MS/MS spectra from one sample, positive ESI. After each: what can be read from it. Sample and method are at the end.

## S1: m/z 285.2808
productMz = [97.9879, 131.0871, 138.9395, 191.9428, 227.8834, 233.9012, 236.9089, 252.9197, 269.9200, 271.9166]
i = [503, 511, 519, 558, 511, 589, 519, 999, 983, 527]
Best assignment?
Best ion formula, uncertain: C18H37O2+. Some main peaks are unassigned, so the spectrum may be mixed. Observed at 2.3 min.

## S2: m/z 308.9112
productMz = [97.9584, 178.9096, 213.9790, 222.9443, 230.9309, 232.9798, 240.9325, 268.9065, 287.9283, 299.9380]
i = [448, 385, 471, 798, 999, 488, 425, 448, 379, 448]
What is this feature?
Reads as inorganic or metal-containing ion. Observed at 2.3 min.

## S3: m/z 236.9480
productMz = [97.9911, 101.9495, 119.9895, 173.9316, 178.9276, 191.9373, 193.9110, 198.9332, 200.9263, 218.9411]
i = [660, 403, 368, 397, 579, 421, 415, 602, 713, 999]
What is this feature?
Reads as inorganic or metal-containing ion. Observed at 2.3 min.

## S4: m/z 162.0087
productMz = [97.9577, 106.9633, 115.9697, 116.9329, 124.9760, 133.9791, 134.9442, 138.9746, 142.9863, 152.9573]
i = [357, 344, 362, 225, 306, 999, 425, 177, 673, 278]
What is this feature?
Reads as inorganic or metal-containing ion. Observed at 2.3 min.

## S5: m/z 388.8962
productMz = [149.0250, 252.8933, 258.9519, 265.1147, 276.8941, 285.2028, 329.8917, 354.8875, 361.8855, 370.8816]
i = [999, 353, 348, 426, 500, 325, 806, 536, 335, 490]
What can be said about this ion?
Reads as inorganic or metal-containing ion. Observed at 2.4 min.

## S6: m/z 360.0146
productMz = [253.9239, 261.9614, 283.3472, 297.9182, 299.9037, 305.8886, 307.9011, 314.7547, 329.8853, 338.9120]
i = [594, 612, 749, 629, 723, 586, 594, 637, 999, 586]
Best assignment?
Reads as inorganic or metal-containing ion. Observed at 2.4 min.

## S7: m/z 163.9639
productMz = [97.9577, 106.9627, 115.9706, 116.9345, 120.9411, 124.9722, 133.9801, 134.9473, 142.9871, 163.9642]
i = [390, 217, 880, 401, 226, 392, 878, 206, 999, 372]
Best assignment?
Reads as inorganic or metal-containing ion. Observed at 2.4 min.

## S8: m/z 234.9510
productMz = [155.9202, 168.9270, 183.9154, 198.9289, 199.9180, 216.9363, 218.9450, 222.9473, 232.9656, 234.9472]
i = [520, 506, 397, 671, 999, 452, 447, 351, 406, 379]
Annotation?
Reads as inorganic or metal-containing ion. Observed at 2.4 min.

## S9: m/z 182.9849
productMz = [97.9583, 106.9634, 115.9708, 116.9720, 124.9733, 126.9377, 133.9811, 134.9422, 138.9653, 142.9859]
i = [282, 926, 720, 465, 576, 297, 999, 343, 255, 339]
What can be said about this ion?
Reads as inorganic or metal-containing ion. Observed at 2.4 min.

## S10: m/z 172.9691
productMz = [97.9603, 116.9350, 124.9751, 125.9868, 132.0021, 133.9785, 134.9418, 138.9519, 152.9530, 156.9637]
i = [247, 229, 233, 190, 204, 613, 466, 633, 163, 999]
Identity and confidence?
Reads as inorganic or metal-containing ion. Observed at 2.4 min.

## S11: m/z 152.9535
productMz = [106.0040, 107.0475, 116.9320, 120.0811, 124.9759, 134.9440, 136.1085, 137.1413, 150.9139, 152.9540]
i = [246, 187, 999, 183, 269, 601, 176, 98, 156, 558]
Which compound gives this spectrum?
Reads as inorganic or metal-containing ion. Observed at 2.4 min.

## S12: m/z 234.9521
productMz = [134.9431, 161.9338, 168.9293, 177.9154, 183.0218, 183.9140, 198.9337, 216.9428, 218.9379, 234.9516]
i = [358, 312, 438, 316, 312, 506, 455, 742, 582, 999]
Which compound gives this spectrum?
Reads as inorganic or metal-containing ion. Observed at 2.4 min.

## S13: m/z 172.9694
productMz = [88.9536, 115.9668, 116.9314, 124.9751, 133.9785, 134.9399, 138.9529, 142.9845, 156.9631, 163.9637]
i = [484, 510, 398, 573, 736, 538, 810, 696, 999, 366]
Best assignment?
Reads as inorganic or metal-containing ion. Observed at 2.4 min.

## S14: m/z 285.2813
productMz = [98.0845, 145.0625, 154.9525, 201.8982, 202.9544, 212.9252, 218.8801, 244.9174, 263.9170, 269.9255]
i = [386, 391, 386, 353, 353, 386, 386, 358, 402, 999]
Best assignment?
Best ion formula, uncertain: C18H37O2+. Some main peaks are unassigned, so the spectrum may be mixed. Observed at 2.4 min.

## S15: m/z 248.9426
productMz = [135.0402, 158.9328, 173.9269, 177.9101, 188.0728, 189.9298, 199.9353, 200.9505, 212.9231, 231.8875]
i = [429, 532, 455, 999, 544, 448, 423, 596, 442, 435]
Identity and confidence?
Reads as inorganic or metal-containing ion. Observed at 2.4 min.

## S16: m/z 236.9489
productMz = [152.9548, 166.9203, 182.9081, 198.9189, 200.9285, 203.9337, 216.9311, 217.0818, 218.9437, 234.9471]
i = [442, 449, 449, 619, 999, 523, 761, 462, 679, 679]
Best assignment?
Reads as inorganic or metal-containing ion. Observed at 2.4 min.

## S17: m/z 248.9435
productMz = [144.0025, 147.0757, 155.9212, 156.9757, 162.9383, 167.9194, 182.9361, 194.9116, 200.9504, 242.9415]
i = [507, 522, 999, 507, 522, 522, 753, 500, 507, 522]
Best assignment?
Reads as inorganic or metal-containing ion. Observed at 2.5 min.

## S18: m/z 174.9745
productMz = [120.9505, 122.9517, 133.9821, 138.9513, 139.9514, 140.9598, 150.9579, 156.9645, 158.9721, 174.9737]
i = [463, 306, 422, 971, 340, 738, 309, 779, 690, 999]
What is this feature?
Reads as inorganic or metal-containing ion. Observed at 2.5 min.

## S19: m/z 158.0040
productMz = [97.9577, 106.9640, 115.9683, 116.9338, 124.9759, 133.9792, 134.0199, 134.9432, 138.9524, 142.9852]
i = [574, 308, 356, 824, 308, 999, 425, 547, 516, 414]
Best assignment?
Reads as inorganic or metal-containing ion. A better scan would help confirm this. Observed at 2.5 min.

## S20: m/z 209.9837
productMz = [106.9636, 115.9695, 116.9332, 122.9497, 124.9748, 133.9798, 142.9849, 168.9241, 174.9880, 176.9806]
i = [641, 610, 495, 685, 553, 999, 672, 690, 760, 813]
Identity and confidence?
Reads as inorganic or metal-containing ion. Observed at 2.5 min.

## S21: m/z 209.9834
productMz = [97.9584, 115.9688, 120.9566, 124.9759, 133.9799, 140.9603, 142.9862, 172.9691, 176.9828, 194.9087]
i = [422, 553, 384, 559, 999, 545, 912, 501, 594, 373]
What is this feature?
Reads as inorganic or metal-containing ion. Observed at 2.5 min.

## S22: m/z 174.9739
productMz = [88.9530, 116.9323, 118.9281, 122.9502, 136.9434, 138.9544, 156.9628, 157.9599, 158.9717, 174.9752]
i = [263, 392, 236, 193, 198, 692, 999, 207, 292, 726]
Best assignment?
Reads as inorganic or metal-containing ion. Observed at 2.5 min.

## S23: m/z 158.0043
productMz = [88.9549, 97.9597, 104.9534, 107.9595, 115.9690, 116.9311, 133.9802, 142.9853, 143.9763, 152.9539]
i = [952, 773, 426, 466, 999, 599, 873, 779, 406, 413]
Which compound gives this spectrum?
Reads as inorganic or metal-containing ion. Observed at 2.5 min.

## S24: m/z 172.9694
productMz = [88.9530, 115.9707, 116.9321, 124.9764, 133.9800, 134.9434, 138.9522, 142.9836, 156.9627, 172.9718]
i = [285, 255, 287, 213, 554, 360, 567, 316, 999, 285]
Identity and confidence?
Reads as inorganic or metal-containing ion. Observed at 2.5 min.

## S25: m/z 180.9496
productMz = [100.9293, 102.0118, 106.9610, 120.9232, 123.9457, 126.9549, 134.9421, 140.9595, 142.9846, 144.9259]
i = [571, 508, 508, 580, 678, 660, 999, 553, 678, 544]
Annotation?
Reads as inorganic or metal-containing ion. Observed at 2.5 min.

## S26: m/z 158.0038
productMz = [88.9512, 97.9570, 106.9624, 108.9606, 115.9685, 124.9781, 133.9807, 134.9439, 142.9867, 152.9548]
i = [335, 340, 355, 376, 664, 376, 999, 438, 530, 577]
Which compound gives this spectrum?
Reads as inorganic or metal-containing ion. Observed at 2.5 min.

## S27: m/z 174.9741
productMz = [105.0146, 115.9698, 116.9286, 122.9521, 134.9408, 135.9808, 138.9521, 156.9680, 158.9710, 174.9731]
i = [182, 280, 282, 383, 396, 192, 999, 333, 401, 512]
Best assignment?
Reads as inorganic or metal-containing ion. Observed at 2.6 min.

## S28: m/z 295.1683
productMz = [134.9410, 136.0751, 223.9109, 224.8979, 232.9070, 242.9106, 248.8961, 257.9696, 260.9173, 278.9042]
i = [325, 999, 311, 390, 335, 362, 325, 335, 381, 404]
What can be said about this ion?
No annotation. Observed at 2.6 min.

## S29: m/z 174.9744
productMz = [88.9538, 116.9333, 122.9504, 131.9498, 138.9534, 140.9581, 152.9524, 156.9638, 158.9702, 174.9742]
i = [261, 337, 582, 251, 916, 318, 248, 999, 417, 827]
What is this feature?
Reads as inorganic or metal-containing ion. A better scan would help confirm this. Observed at 2.6 min.

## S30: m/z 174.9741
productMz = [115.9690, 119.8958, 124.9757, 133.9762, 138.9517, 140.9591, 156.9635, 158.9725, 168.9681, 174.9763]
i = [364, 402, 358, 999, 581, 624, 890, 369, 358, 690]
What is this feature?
Neutral losses: H2O to 156.9635, 2 H2O to 138.9517. Observed at 2.6 min.

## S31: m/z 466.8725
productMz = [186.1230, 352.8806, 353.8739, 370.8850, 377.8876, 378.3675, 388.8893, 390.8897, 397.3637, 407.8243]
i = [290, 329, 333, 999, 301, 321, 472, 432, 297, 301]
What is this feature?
Reads as inorganic or metal-containing ion. Observed at 2.6 min.

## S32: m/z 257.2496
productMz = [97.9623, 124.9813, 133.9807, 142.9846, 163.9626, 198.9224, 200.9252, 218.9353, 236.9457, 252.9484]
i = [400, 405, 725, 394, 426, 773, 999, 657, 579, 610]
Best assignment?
Best ion formula, uncertain: C16H33O2+. Some main peaks are unassigned, so the spectrum may be mixed. Observed at 2.6 min.

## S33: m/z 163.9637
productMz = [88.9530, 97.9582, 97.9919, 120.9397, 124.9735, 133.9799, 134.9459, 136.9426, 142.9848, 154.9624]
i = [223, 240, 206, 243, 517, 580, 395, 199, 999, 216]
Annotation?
Reads as inorganic or metal-containing ion. Observed at 2.6 min.

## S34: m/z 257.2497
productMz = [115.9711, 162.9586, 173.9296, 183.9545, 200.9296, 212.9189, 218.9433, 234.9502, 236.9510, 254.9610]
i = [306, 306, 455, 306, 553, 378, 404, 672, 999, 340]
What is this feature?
Best ion formula, uncertain: C16H33O2+. Some main peaks are unassigned, so the spectrum may be mixed. Observed at 2.7 min.

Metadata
Organism or sample type: Homo sapiens
Acquired on: maXis
Preparation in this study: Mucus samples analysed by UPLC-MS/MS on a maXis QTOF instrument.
Run details: material: lung mucus (sputum)
Study: CF sinusitis samples
Keywords: cystic fibrosis, sinusitis, sputum
